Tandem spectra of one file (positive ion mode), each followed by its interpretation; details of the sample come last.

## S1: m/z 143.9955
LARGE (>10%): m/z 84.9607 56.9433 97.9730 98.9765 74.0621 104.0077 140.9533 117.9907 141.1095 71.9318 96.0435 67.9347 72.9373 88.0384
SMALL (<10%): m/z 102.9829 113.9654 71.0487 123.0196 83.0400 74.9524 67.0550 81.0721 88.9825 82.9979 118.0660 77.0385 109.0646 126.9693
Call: Low-mass fragments fit 77.0385 C6H5+. No confident formula. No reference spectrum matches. Retention time: 0.4 min.

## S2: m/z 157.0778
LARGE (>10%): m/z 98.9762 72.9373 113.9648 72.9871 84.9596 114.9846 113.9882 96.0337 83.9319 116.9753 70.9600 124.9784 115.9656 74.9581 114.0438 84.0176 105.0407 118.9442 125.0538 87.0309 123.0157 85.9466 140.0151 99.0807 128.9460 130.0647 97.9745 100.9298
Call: No confident formula. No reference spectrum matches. Retention time: 0.4 min.

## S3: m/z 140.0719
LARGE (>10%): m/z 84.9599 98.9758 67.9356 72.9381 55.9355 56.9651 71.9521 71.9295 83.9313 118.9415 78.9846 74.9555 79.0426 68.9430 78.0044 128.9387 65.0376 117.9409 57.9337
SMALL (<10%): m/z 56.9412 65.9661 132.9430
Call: Ion formula probably C7H10NO2+. This scan alone may not settle the call. Some main peaks are unassigned, so the spectrum may be mixed. Retention time: 0.4 min.

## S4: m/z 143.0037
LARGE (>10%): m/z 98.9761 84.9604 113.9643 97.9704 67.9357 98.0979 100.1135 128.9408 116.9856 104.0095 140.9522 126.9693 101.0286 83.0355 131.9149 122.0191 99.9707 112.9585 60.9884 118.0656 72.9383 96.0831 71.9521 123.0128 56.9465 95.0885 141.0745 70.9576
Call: No confident formula. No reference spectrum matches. Retention time: 0.5 min.

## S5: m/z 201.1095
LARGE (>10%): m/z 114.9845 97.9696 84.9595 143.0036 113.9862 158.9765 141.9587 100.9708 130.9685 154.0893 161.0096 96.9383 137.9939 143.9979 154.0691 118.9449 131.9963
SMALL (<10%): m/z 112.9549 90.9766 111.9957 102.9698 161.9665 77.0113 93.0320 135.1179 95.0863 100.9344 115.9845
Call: No confident formula. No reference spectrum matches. Retention time: 0.5 min.

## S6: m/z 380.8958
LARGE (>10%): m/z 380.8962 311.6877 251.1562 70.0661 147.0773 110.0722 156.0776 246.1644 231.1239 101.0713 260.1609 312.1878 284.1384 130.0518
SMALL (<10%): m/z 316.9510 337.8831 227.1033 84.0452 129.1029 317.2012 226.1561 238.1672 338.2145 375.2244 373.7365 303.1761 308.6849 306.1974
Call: Low-mass fragments fit 101.0713 C4H9N2O+, 84.0452 C4H6NO+, 70.0661 C4H8N+. No confident formula. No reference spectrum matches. Retention time: 0.6 min.

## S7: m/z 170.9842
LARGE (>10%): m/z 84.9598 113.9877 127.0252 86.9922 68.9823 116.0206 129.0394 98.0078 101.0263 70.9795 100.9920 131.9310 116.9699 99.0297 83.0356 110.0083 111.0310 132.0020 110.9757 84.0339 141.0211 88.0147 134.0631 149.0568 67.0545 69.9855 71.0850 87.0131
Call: No confident formula. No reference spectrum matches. Retention time: 0.6 min.

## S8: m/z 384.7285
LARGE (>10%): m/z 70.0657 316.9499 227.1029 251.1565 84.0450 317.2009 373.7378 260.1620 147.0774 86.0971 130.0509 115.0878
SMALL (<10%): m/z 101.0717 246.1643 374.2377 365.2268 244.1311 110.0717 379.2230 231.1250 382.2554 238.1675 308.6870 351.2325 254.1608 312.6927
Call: Low-mass fragments fit 130.0509 C5H8NO3+, 115.0878 C5H11N2O+, 101.0717 C4H9N2O+, 86.0971 C5H12N+, 84.0450 C4H6NO+, 70.0657 C4H8N+. No confident formula. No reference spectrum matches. Retention time: 0.7 min.

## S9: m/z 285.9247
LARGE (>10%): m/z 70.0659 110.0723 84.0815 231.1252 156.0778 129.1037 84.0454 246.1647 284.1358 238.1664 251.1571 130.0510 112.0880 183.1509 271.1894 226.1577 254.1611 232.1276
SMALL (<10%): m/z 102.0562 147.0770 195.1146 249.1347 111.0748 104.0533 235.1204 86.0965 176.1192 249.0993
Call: Low-mass fragments fit 84.0815 C5H10N+, 84.0454 C4H6NO+, 70.0659 C4H8N+. No confident formula. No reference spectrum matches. Retention time: 0.7 min.

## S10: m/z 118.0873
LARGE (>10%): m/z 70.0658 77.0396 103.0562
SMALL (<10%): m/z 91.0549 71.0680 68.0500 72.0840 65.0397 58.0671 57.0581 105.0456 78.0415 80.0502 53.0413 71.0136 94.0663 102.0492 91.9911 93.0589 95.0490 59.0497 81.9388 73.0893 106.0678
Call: Low-mass fragments fit 70.0658 C4H8N+. No confident formula. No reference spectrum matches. Retention time: 0.8 min.

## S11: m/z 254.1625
LARGE (>10%): m/z 195.1137 [C10H15N2O2+ loss of CH5N3] 167.1192 [C9H15N2O+ loss of C2H5N3O] 125.0721 [C6H9N2O+] 70.0655 [C4H8N+] 98.0611 [C5H8NO+]
SMALL (<10%): m/z 196.1162 168.1210 144.1023 [C7H14NO2+] 110.0724 [C5H8N3+] 122.0974 [C8H12N+] 194.1290 [C10H16N3O+ loss of CH4N2O] 104.1072 [C5H14NO+] 86.0966 [C5H12N+] 154.0751 112.0877 125.0010 99.0646 100.9923 193.0980 82.0663 128.9858 97.0758 84.0445 84.0817 126.0751 254.1610 [precursor] 153.0679 166.1351
Call: [M+H]+ of C11H19N5O2; a weak lead is Verpacamide A, NC(N)=NCCCC1NC(=O)C2CCCN2C1=O or something close to it. Class: Carboxylic acids and derivatives. Retention time: 0.8 min.
Structure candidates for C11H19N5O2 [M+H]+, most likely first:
  Verpacamide A, NC(N)=NCCCC1NC(=O)C2CCCN2C1=O, p=0.66
  not listed, p=0.34

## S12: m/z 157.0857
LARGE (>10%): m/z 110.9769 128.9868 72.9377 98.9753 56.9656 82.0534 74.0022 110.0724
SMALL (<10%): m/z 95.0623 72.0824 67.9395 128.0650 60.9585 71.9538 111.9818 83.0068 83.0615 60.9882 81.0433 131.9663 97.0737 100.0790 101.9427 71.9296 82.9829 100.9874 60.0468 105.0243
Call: Neutral losses: C2H5NO2 to 82.0534. Low-mass fragments fit 83.0615 C4H7N2+. No confident formula. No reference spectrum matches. Retention time: 0.9 min.

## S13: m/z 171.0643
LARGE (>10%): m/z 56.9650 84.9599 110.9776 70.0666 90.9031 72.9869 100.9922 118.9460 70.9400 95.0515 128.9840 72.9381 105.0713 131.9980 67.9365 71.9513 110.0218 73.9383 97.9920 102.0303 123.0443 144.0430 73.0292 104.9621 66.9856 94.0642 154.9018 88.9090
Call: Low-mass fragments fit 73.0292 C3H5O2+. No confident formula. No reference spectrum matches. Retention time: 1.0 min.

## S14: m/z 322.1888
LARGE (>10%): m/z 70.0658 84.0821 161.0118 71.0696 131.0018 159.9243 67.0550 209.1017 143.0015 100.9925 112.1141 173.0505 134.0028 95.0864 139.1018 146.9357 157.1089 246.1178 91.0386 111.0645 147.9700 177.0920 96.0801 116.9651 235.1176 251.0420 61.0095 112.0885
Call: Low-mass fragments fit 95.0864 C7H11+, 91.0386 C3H7O3+, 84.0821 C5H10N+, 70.0658 C4H8N+, 67.0550 C5H7+. No confident formula. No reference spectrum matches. Retention time: 1.0 min.

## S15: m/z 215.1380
LARGE (>10%): m/z 70.0658 [C4H8N+] 116.0715 [C5H10NO2+ loss of C5H9NO] 72.0813 [C4H10N+] 84.9595 56.9635 85.0283 [C4H5O2+] 98.9755 74.9333 114.9844
SMALL (<10%): m/z 85.9854 180.9096 129.0693 131.0188 82.0137 154.9539 69.9359 84.0819 [C5H10N+] 151.9799 92.0507 [C6H6N+] 123.0127 127.0861 [C6H11N2O+ loss of C4H8O2] 154.9320 158.9738 85.0154 97.9743 102.9694 145.0286 194.9110
Call: Ion formula probably C10H19N2O3+. May be an in-source fragment. Retention time: 1.0 min.

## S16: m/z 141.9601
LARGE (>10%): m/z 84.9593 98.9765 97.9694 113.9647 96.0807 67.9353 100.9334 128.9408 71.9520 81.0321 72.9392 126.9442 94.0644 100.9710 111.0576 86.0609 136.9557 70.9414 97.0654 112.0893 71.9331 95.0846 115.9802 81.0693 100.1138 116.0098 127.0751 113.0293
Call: Neutral losses: CO to 113.9647, CO2 to 97.9694. No confident formula. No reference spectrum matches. Retention time: 1.1 min.

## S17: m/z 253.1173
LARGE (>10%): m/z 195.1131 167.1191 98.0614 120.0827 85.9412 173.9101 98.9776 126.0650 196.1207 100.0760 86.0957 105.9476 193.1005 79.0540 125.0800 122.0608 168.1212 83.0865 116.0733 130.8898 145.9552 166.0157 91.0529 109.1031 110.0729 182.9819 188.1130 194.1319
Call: Low-mass fragments fit 98.0614 C5H8NO+, 86.0957 C5H12N+, 83.0865 C6H11+. Formula candidates: C12H17N2O4+ 0.10. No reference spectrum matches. Retention time: 1.1 min.

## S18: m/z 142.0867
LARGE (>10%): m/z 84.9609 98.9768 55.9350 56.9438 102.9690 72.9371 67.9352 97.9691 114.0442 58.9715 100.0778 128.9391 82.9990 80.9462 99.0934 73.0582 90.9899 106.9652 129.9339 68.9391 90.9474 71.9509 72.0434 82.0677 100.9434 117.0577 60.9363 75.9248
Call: Ion formula probably C7H12NO2+. Some main peaks are unassigned, so the spectrum may be mixed. Retention time: 1.2 min.

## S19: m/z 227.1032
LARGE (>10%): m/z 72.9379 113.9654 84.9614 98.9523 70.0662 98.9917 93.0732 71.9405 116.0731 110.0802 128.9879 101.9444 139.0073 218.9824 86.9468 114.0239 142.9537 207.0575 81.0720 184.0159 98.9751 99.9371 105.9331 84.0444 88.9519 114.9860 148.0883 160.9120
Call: Ion formula probably C10H15N2O4+. The call may need more than this one scan. Some main peaks are unassigned, so the spectrum may be mixed. Retention time: 1.2 min.

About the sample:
Species: Fusarium domesticum
Instrument: impact
Treatment: monoculture (no partner)
Medium: cheese curd agar
Strain: 554A
Study: Fungi IKproject pooledbiologicalreplicates MS2
Tags: fungi
